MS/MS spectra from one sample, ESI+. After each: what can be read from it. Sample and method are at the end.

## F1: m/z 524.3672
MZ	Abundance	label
524.372	999	C26H55NO7P+ precursor
184.073	950	C5H15NO4P+
341.304	509	C21H41O3+
88.040	267	C3H6NO2+
104.106	188	C5H14NO+
100.076	161	C5H10NO+
522.359	124
342.306	121
506.362	116	C26H53NO6P+ loss of H2O
258.113	109
124.999	99	C2H6O4P+
354.301	96	C21H40NO3+
173.018	92
97.105	89
Annotation?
Ion formula probably C26H55NO7P+. A better scan would help confirm this. RT 6.9 min.

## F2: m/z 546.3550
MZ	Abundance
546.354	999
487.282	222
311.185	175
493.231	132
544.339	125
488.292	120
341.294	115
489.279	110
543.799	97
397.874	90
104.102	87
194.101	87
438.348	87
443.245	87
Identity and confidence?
A weak lead: LPC 18:0 or its isomer PC O-18:0, C26H54NO7P, [M+Na]+. RT 7.0 min.

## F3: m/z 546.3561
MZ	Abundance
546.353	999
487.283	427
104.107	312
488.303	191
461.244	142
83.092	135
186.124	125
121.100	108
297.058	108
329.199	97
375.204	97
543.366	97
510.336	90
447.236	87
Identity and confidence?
The ion is C26H54NNaO7P+. A better scan would help confirm this. RT 7.0 min.

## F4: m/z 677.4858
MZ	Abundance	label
677.481	999	C35H70N2O8P+ precursor
184.074	632	C5H15NO4P+
538.523	195	C34H68NO3+
536.547	189
675.534	117
656.816	80
206.983	72
149.061	68	C9H9O2+
341.888	68
514.188	64
131.067	59
99.991	57
104.104	57
149.943	57
Identity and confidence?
Ion formula probably C35H70N2O8P+. RT 7.0 min.

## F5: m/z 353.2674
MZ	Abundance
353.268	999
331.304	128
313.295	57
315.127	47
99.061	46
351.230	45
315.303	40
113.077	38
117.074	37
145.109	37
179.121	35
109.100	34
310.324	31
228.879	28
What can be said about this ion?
Ion formula probably C21H37O4+. A better scan would help confirm this. RT 7.0 min.

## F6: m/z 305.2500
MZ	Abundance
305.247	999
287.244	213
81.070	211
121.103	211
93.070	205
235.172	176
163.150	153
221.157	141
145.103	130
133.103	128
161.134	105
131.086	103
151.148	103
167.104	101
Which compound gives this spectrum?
Ion formula probably C20H33O2+. RT 7.1 min.

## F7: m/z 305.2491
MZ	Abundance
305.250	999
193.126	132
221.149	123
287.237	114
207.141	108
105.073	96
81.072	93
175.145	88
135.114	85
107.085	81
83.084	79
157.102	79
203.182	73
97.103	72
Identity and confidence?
Ion formula probably C20H33O2+. RT 7.1 min.

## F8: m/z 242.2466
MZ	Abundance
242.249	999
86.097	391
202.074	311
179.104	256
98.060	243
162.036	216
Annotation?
Ion formula probably C15H32NO+. A better scan would help confirm this. RT 7.3 min.

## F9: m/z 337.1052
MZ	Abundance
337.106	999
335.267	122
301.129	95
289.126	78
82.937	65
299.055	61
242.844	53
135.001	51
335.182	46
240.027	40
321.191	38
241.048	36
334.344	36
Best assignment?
Ion formula probably C18H18NaO5+. A better scan would help confirm this. RT 7.3 min.

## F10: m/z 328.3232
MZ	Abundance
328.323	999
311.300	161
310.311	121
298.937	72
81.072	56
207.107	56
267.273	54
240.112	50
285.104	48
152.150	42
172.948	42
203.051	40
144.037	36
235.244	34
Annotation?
Ion formula probably C20H42NO2+. RT 7.3 min.

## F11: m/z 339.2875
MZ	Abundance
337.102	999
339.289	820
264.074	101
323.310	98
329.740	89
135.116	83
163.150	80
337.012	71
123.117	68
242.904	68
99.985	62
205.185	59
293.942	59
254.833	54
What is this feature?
Ion formula probably C21H39O3+. A better scan would help confirm this. RT 7.4 min.

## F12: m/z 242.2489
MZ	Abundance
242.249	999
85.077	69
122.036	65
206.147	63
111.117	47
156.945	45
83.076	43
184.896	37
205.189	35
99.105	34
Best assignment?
Ion formula probably C15H32NO+. A better scan would help confirm this. RT 7.4 min.

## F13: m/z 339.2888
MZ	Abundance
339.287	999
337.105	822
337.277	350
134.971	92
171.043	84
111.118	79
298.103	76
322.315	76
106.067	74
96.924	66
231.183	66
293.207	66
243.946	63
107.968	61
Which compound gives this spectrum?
Ion formula probably C21H39O3+. A better scan would help confirm this. RT 7.4 min.

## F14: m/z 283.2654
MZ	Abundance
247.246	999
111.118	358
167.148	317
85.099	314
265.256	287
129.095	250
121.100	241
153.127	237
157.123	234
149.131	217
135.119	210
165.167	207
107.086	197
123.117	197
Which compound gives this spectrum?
Ion formula probably C18H35O2+. RT 7.6 min.

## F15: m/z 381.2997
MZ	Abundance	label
381.301	999	C23H41O4+ precursor
109.102	361	C8H13+
338.348	67
185.020	55
110.102	45
264.280	42
313.157	36
330.957	36
333.811	35
112.015	28
184.889	28
154.920	26
256.963	23
Which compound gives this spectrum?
Ion formula probably C23H41O4+. A better scan would help confirm this. RT 7.7 min.

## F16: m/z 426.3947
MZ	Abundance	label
408.382	999	C26H50NO2+ loss of H2O
426.393	442	C26H52NO3+ precursor
184.134	290	C10H18NO2+
409.396	271
354.843	138
138.130	122
185.142	122
242.277	117
424.311	71
166.119	68
243.290	68
409.355	65
321.871	62
80.024	60
What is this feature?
C26H52NO3+; most likely C26H51NO3 as [M+H]+. No structure assigned. RT 7.7 min.

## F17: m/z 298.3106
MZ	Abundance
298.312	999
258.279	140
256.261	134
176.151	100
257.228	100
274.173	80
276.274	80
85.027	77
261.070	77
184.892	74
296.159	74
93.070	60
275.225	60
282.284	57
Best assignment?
The ion is C19H40NO+. RT 7.8 min.

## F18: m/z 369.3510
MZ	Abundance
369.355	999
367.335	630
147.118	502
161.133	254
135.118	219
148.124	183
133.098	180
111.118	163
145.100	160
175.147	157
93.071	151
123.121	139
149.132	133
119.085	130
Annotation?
The ion is C27H45+. RT 7.8 min.

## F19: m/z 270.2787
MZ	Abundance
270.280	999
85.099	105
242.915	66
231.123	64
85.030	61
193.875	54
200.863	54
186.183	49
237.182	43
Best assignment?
Ion formula probably C17H36NO+. A better scan would help confirm this. RT 7.9 min.

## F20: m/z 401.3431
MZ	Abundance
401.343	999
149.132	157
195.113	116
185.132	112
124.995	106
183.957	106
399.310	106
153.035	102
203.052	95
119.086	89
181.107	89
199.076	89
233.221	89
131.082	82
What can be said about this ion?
Ion formula probably C27H45O2+. RT 8.0 min.

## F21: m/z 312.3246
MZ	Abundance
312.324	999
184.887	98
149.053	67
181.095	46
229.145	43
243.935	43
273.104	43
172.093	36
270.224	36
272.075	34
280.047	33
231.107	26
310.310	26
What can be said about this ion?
Ion formula probably C20H42NO+. A better scan would help confirm this. RT 8.2 min.

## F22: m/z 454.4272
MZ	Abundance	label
436.415	999	C28H54NO2+ loss of H2O
454.428	910	C28H56NO3+ precursor
270.314	492	C18H40N+
184.135	381	C10H18NO2+
437.419	300
138.127	257	C9H16N+
408.422	120	C27H54NO+ loss of CH2O2
185.137	118
166.124	102
409.427	99
85.098	77
436.358	69
413.272	62
123.119	60
Annotation?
[M+H]+ of C28H55NO3; a weak lead is 10-(octadecylamino)-10-oxodecanoic acid, CCCCCCCCCCCCCCCCCCNC(=O)CCCCCCCCC(=O)O or something close to it. RT 8.2 min.
Structure candidates for C28H55NO3 [M+H]+, most likely first: 10-(octadecylamino)-10-oxodecanoic acid, CCCCCCCCCCCCCCCCCCNC(=O)CCCCCCCCC(=O)O 0.64 | something else 0.36

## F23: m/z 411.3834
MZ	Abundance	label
109.101	999	C8H13+
127.110	263
411.380	190	C26H51O3+ precursor
81.070	90	C6H9+
333.327	73
237.162	70
83.081	67
189.052	67
267.268	67	C18H35O+
160.091	64
171.007	64
128.113	59
182.889	59
219.003	59
What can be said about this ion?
The ion is C26H51O3+. A better scan would help confirm this. RT 8.2 min.

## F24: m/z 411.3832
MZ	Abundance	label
109.100	999	C8H13+
127.111	194	C8H15O+
393.380	147
81.069	98	C6H9+
254.873	68
140.056	48
110.095	46
128.113	46
267.272	45
285.278	45	C18H37O2+
269.007	43
145.097	41
129.116	40
377.247	40
Annotation?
The ion is C26H51O3+. A better scan would help confirm this. RT 8.2 min.
Structure candidates for C26H50O3 [M+H]+, most likely first: 4-(oxolan-2-yl)butan-2-yl octadecanoate, CCCCCCCCCCCCCCCCCC(=O)OC(C)CCC1CCCO1 0.10 | something else 0.90

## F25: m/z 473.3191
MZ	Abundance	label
473.320	999	C29H46O3P+ precursor
361.195	946	C21H30O3P+
249.070	503
305.131	503	C17H22O3P+
417.260	306
362.197	267
418.271	203
471.353	118
284.822	85
148.120	70
305.103	70
302.826	68
306.131	66
174.038	57
What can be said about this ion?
C29H46O3P+; most likely C29H45O3P as [M+H]+. No structure assigned. A better scan would help confirm this. RT 8.2 min.
Structure candidates for C29H45O3P [M+H]+, most likely first: bis(2,4-ditert-butylphenyl) methyl phosphite, COP(Oc1ccc(C(C)(C)C)cc1C(C)(C)C)Oc1ccc(C(C)(C)C)cc1C(C)(C)C 0.17 | CC(C)(C)c1ccc(OP(C)(=O)Oc2ccc(C(C)(C)C)cc2C(C)(C)C)c(C(C)(C)C)c1 0.15 | something else 0.68

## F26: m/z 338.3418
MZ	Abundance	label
338.342	999	C22H44NO+ precursor
83.085	179	C6H11+
321.314	147	C22H41O+ loss of NH3
303.305	90	C22H39+ loss of H2O + NH3
109.102	75	C8H13+
149.134	73	C11H17+
81.069	70	C6H9+
128.107	70	C7H14NO+
100.073	64
111.117	64	C8H15+
223.203	60
177.166	58
184.173	58
121.101	53	C9H13+
Which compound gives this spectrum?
A weak lead: FA 22:1 amide, C22H43NO, [M+H]+. RT 8.3 min.

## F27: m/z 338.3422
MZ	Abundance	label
338.341	999	C22H44NO+ precursor
321.316	300	C22H41O+ loss of NH3
114.089	73
83.085	70	C6H11+
170.156	60
254.249	51	C16H32NO+ loss of C6H12
128.108	48	C7H14NO+
125.135	36
282.276	33
303.305	32	C22H39+ loss of H2O + NH3
322.317	32
142.122	31	C8H16NO+
111.118	30
125.100	30
What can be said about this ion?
A weak lead: FA 22:1 amide, C22H43NO, [M+H]+. RT 8.3 min.

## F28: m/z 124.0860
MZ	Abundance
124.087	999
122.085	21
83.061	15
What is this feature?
Ion formula probably C6H10N3+. A better scan would help confirm this. RT 8.4 min.

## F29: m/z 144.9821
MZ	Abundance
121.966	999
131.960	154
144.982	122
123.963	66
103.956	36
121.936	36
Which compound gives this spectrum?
Reads as inorganic or metal-containing ion. RT 8.4 min.

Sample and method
Organism: Homo sapiens
Instrument: impact
Preparation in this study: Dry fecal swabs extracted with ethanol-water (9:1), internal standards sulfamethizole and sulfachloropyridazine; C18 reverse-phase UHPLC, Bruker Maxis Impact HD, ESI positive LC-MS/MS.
Material: feces
Extract: ethanol-water (9:1)
Clinical group: healthy
Time: day 12
Method: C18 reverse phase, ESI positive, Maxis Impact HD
Dataset: Malawi Legume Study
Tags: Stool, metabolomics
